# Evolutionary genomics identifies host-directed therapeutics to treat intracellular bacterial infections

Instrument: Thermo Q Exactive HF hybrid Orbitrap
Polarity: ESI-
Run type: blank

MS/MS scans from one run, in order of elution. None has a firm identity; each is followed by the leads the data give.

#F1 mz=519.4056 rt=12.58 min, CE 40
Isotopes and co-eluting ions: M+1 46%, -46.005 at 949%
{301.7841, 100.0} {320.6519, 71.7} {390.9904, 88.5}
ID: Tentative composition C32H55O5-. A better scan would help confirm this. Some main peaks are unassigned, so the spectrum may be mixed.

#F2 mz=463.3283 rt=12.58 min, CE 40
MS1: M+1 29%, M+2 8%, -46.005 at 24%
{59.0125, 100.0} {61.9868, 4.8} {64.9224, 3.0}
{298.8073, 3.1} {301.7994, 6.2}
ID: Tentative composition C24H47O8-. A better scan would help confirm this.

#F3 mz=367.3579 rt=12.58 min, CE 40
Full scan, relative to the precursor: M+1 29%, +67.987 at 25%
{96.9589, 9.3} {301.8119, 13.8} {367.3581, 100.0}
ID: Tentative composition C24H47O2-. A better scan would help confirm this.

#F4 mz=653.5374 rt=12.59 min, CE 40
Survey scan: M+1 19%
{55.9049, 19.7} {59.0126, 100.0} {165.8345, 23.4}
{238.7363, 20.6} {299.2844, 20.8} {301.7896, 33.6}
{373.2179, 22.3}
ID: Tentative composition C39H73O7-. A better scan would help confirm this. Some main peaks are unassigned, so the spectrum may be mixed.

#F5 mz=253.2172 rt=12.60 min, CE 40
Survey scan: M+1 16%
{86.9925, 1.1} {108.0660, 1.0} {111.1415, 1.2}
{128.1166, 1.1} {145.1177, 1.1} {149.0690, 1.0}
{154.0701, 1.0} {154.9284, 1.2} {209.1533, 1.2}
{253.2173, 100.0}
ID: Tentative composition C16H29O2-.

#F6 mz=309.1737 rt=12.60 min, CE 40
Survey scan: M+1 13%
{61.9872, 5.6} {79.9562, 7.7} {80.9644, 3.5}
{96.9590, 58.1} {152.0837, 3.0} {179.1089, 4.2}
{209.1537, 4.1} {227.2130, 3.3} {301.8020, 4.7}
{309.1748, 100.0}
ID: Ion formula C14H29O5S-; adduct and structure open. A better scan would help confirm this.

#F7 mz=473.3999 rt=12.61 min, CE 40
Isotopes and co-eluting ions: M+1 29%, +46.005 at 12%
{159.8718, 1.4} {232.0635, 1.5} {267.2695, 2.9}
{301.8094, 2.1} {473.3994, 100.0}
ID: Ion formula C31H53O3-; adduct and structure open.

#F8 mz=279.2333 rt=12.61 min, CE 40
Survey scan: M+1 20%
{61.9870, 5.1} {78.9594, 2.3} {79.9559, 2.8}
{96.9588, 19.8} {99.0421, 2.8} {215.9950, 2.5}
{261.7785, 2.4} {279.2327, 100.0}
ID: Tentative composition C18H31O2-. A better scan would help confirm this.

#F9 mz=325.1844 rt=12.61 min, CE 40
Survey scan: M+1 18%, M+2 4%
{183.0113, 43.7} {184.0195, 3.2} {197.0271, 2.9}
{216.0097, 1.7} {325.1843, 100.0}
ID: Tentatively 4-dodecan-6-ylbenzenesulfonic acid, CCCCCCC(CCCCC)c1ccc(S(=O)(=O)O)cc1 or a related isomer (C18H30O3S, [M-H]-). Likely class: Benzene and substituted derivatives. Estimated probability 0.52.
Structure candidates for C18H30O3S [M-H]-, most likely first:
  4-dodecan-3-ylbenzenesulfonic acid, CCCCCCCCCC(CC)c1ccc(S(=O)(=O)O)cc1: 30%
  4-dodecan-2-ylbenzenesulfonic acid, CCCCCCCCCCC(C)c1ccc(S(=O)(=O)O)cc1: 9%
  4-dodecan-6-ylbenzenesulfonic acid, CCCCCCC(CCCCC)c1ccc(S(=O)(=O)O)cc1: 3%
  4-(4,6,8-trimethylnonan-3-yl)benzenesulfonic acid, CCC(c1ccc(S(=O)(=O)O)cc1)C(C)CC(C)CC(C)C: 3%
  none of these: 55%

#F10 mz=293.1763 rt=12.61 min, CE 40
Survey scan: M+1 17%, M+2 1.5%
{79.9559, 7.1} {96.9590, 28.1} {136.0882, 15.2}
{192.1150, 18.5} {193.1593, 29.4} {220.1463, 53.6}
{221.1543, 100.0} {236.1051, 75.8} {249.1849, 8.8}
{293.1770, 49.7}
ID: Candidate ion formulas, none certain: C17H25O4-, score 0.89.

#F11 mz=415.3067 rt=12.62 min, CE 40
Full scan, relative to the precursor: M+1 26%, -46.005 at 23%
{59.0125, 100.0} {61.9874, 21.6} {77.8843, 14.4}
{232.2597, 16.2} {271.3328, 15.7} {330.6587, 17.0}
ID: Tentative composition C23H43O6-. A better scan would help confirm this.

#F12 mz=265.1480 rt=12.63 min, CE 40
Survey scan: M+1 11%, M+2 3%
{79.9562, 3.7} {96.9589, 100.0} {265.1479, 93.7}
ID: Ion formula C12H25O4S-; adduct and structure open. A better scan would help confirm this.

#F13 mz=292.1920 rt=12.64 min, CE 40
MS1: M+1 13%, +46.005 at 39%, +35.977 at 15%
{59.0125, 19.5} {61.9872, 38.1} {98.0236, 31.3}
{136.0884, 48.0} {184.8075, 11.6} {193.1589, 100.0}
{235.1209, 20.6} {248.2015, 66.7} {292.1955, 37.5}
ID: Mass differences fit CO2 to 248.2015.

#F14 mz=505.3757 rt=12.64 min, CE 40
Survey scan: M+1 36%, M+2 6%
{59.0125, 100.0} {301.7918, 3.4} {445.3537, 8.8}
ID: Candidate ion formulas, none certain: C28H49N4O4-, score 0.58. The first would be C28H50N4O4 as [M-H]-.

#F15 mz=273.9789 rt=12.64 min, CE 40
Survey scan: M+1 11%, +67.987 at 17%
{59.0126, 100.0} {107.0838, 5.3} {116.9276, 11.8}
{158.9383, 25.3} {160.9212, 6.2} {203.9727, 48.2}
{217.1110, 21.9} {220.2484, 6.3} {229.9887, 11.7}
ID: Candidate ion formulas, none certain: C7H6N3O5P2-, score 0.13. Mass differences fit CO2 to 229.9887.

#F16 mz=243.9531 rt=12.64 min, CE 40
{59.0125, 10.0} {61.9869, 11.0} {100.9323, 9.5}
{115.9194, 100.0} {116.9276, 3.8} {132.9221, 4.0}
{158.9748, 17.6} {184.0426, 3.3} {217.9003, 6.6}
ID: Reads as inorganic or metal-containing ion. Estimated probability 0.80.

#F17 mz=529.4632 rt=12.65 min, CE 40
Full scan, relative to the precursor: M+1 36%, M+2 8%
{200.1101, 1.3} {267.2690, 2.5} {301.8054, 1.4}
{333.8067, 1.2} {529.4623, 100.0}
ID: Tentative composition C35H61O3-.

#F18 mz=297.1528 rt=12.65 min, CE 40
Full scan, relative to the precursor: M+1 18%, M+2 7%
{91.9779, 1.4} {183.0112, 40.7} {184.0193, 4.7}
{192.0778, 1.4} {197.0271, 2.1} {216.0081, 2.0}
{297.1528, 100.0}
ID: Tentative composition C16H25O3S-. A better scan would help confirm this. Estimated probability 0.70.
Structure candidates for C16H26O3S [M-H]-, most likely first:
  C10-LAS, CCCCCCC(CCC)c1ccc(S(=O)(=O)O)cc1: 28%
  4-decan-3-ylbenzenesulfonic acid, CCCCCCCC(CC)c1ccc(S(=O)(=O)O)cc1: 9%
  none of these: 63%

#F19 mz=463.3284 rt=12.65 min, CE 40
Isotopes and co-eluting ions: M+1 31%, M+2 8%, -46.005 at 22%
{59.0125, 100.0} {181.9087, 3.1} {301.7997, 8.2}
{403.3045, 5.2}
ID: Tentative composition C24H47O8-. A better scan would help confirm this.

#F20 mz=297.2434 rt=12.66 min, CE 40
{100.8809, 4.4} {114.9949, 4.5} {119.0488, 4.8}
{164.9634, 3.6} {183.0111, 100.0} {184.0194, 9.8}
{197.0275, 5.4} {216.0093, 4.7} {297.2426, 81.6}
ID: Likely formula C18H34O3 ([M-H]-, ion C18H33O3-). The spectrum may be mixed.

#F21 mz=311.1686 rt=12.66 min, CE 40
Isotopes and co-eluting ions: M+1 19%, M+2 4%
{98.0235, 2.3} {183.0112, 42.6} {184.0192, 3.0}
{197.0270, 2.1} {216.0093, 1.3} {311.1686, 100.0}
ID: Tentatively C11-LAS, CCCCCCC(CCCC)c1ccc(S(=O)(=O)O)cc1 or a related isomer (C17H28O3S, [M-H]-). A better scan would help confirm this. Estimated probability 0.67.
Structure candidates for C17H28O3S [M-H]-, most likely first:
  C11-LAS, CCCCCCC(CCCC)c1ccc(S(=O)(=O)O)cc1: 17%
  4-undecan-3-ylbenzenesulfonic acid, CCCCCCCCC(CC)c1ccc(S(=O)(=O)O)cc1: 9%
  4-undecylbenzenesulfonic acid, CCCCCCCCCCCc1ccc(S(=O)(=O)O)cc1: 4%
  none of these: 70%

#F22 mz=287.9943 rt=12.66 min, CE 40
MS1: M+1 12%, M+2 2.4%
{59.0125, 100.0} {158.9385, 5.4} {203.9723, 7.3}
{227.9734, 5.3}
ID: Candidate ion formulas, none certain: C8H8N3O5P2-, score 0.13.

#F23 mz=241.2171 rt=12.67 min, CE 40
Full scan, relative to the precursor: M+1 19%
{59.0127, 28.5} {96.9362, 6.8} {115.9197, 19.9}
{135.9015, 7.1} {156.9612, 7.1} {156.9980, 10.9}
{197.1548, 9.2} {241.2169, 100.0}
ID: Tentative composition C15H29O2-.

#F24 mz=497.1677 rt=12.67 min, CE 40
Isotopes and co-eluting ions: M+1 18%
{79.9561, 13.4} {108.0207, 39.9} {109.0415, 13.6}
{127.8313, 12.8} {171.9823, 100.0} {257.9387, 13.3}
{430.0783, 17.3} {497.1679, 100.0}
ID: Ion formula C24H33O7S2-; adduct and structure open. A better scan would help confirm this.

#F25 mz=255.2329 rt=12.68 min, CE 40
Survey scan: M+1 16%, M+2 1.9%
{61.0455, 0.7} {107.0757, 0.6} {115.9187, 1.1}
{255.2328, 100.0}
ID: Tentative composition C16H31O2-.

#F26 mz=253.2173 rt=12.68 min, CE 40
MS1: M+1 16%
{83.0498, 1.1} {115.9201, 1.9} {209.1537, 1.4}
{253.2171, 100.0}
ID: Ion formula C16H29O2-; adduct and structure open.

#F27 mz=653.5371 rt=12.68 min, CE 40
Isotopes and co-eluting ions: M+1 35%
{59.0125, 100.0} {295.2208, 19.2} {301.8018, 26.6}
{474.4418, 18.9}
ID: Tentative composition C39H73O7-. A better scan would help confirm this.

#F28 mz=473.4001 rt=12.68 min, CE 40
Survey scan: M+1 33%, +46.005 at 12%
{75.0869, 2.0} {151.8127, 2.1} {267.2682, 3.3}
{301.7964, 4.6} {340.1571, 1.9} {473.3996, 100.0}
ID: Ion formula C31H53O3-; adduct and structure open.

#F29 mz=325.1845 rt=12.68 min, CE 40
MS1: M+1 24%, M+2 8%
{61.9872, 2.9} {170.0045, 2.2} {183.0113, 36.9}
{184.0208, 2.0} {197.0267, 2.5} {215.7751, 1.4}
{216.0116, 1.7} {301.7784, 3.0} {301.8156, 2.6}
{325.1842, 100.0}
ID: Tentatively 4-dodecan-3-ylbenzenesulfonic acid, CCCCCCCCCC(CC)c1ccc(S(=O)(=O)O)cc1 or a related isomer (C18H30O3S, [M-H]-). Likely class: Benzene and substituted derivatives. A better scan would help confirm this. Estimated probability 0.50.
Structure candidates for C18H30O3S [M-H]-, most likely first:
  4-dodecan-3-ylbenzenesulfonic acid, CCCCCCCCCC(CC)c1ccc(S(=O)(=O)O)cc1: 22%
  Dodecylbenzenesulfonic acid, CCCCCCCCCCCCc1ccc(S(=O)(=O)O)cc1: 7%
  4-dodecan-4-ylbenzenesulfonic acid, CCCCCCCCC(CCC)c1ccc(S(=O)(=O)O)cc1: 5%
  4-dodecan-6-ylbenzenesulfonic acid, CCCCCCC(CCCCC)c1ccc(S(=O)(=O)O)cc1: 5%
  4-dodecan-5-ylbenzenesulfonic acid, CCCCCCCC(CCCC)c1ccc(S(=O)(=O)O)cc1: 5%
  none of these: 56%

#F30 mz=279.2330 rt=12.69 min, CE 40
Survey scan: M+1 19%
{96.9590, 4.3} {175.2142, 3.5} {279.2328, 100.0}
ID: Tentative composition C18H31O2-. A better scan would help confirm this.

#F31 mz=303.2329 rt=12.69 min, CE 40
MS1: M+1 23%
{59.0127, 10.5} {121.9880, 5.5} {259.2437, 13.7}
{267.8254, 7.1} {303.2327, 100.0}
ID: Likely formula C20H32O2 ([M-H]-, ion C20H31O2-).

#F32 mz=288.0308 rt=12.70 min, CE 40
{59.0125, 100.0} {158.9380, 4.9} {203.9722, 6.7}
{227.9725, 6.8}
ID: Candidate ion formulas, none certain: C11H12Cl2N3O2-, score 0.13. The spectrum may be mixed.

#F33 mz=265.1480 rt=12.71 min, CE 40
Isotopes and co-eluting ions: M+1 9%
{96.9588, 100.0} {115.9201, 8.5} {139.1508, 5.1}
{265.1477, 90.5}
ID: Ion formula C12H25O4S-; adduct and structure open. A better scan would help confirm this.

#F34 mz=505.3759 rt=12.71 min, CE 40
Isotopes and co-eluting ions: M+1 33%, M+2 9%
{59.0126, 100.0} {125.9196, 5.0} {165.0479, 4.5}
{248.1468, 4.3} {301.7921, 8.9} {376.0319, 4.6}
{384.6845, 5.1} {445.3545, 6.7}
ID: Candidate ion formulas, none certain: C28H49N4O4-, score 0.10.
